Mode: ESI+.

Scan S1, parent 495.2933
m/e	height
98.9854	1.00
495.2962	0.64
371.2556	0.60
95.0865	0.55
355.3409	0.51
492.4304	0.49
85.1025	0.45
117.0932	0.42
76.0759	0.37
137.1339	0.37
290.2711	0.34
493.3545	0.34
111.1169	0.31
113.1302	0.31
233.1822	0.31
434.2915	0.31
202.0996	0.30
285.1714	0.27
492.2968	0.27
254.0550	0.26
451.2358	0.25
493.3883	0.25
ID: Low-mass fragments fit 111.1169 C8H15+, 95.0865 C7H11+, 76.0759 C3H10NO+. Elutes at 504 s.

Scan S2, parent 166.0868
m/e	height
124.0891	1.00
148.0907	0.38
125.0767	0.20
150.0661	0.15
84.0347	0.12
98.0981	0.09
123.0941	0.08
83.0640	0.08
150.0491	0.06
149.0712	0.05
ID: Composition C9H12NO2+; not identified further. A better scan would help confirm this. Elutes at 512 s.

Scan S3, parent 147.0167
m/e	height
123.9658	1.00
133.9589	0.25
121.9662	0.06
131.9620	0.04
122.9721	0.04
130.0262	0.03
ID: Reads as inorganic or metal-containing ion. Elutes at 629 s.

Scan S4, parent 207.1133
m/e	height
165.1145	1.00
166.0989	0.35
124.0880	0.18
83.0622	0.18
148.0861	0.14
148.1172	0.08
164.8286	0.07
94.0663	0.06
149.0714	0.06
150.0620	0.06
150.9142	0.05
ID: Composition C11H15N2O2+; not identified further. This ion alone may not settle the call. Elutes at 563 s.

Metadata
Sample origin: Homo sapiens
Mass spectrometer: maXis
Study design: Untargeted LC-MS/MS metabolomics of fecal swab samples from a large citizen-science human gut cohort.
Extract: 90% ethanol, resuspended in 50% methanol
Clinical group: unhealthy (not otherwise specified)
Material: feces
Study: AmericanGut3K dataset
Repository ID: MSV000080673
